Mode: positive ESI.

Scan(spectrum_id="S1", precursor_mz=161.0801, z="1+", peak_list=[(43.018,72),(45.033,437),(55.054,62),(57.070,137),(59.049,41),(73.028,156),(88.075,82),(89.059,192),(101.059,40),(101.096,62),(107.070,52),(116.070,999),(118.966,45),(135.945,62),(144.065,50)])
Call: Ion C7H13O4+, likely [M+H]+ of C7H12O4; structure open. RT 13.4 min.

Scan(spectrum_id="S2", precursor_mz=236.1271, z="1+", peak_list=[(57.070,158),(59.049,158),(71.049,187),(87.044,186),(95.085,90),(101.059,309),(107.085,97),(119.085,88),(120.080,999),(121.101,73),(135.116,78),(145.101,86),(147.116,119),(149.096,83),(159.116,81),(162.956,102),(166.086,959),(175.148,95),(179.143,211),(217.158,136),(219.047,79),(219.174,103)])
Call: [M+H]+ of C13H17NO3, probably Phe-C4:0, CCCC(=O)NC(Cc1ccccc1)C(=O)O. Class: Carboxylic acids and derivatives. RT 13.4 min.
Candidates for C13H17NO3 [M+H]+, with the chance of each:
  Phe-C4:0, CCCC(=O)NC(Cc1ccccc1)C(=O)O: 85%
  2-(2-methylpropanoylamino)-3-phenylpropanoic acid, CC(C)C(=O)NC(Cc1ccccc1)C(=O)O: 3%
  not listed: 12%
Fragment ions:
  57.070 C4H9+ loss of C9H9NO3
  59.049 C3H7O+ loss of C10H11NO2
  71.049 C4H7O+ (*C(=O)CCC)
  87.044 C4H7O2+ loss of C9H11NO
  95.085 C7H11+ loss of C6H7NO3
  101.059 C5H9O2+ loss of C8H9NO
  107.085 C8H11+ loss of C5H7NO3
  119.085 C9H11+ loss of C4H7NO3
  120.080 C8H10N+ phenylalanine immonium
  121.101 C9H13+ loss of C4H5NO3
  135.116 C10H15+ loss of C3H3NO3
  145.101 C11H13+ loss of C2H5NO3
  147.116 C11H15+ loss of C2H3NO3
  149.096 C10H13O+ loss of C3H5NO2
  159.116 C12H15+ loss of CH3NO3
  166.086 C9H12NO2+ (*NC(Cc1ccccc1)C(=O)O)

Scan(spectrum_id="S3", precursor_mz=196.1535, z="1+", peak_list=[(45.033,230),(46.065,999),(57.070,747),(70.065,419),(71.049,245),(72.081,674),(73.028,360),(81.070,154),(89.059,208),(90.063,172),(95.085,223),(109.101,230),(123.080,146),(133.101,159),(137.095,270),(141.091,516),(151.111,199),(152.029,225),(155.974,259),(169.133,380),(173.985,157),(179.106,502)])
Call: Best ion formula, uncertain: C8H22NO4+. This spectrum alone may not be enough to confirm it. RT 13.3 min.
Fragment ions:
  45.033 C2H5O+ loss of C6H17NO3
  57.070 C4H9+ loss of C4H13NO4
  71.049 C4H7O+ loss of C4H15NO3
  73.028 C3H5O2+ loss of C5H17NO2
  81.070 C6H9+ loss of C2H13NO4
  89.059 C4H9O2+ loss of C4H13NO2
  95.085 C7H11+ loss of CH11NO4

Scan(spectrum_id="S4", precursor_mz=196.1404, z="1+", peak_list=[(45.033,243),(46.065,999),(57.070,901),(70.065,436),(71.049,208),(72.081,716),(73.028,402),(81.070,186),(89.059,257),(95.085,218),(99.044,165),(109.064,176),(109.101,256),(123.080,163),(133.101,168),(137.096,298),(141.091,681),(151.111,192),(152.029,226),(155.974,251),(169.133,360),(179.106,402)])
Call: Low-mass fragments fit 72.081 C4H10N+, 71.049 C4H7O+, 70.065 C4H8N+, 57.070 C4H9+, 46.065 C2H8N+, 45.033 C2H5O+. RT 13.4 min.

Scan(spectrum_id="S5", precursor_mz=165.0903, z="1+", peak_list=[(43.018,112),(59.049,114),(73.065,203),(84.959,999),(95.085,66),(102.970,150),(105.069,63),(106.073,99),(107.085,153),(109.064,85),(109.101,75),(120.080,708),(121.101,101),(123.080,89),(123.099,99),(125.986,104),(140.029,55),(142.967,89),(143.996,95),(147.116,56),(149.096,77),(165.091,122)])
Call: Neutral losses: CO2 to 121.101. Low-mass fragments fit 149.096 C10H13O+, 123.080 C8H11O+, 121.101 C9H13+, 120.080 C8H10N+, 109.101 C8H13+, 109.064 C7H9O+, 107.085 C8H11+, 105.069 C8H9+, 95.085 C7H11+, 73.065 C4H9O+, 59.049 C3H7O+, 43.018 C2H3O+. RT 13.4 min.

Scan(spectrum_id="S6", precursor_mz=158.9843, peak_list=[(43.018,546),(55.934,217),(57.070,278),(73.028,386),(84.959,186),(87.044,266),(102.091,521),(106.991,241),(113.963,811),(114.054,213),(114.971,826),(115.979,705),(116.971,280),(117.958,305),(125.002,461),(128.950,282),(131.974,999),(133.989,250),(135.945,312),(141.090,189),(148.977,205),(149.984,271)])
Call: Reads as iron adduct ion (FeC3H7N2O2+). RT 13.4 min.

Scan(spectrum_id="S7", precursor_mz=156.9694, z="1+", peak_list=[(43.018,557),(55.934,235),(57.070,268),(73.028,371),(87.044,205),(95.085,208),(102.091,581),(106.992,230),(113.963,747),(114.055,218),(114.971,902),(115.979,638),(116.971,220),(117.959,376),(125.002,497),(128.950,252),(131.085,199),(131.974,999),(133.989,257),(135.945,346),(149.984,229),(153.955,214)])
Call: Reads as iron adduct ion (FeC3H5N2O2+). RT 13.3 min.

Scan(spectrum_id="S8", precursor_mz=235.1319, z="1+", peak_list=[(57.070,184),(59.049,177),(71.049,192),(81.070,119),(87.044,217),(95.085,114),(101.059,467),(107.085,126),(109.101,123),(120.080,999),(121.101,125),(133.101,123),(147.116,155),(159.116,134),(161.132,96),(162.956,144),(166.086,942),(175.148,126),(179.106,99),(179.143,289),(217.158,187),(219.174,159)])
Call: Low-mass fragments fit 166.086 C9H12NO2+, 161.132 C12H17+, 159.116 C12H15+, 147.116 C11H15+, 133.101 C10H13+, 121.101 C9H13+, 109.101 C8H13+, 107.085 C8H11+, 101.059 C5H9O2+, 95.085 C7H11+, 87.044 C4H7O2+, 81.070 C6H9+, 71.049 C4H7O+, 59.049 C3H7O+, 57.070 C4H9+. RT 13.4 min.

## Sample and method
Organism or sample type: Archangium primigenium
MS platform: Orbitrap Fusion
Sample: method: Orbitrap Fusion
Title: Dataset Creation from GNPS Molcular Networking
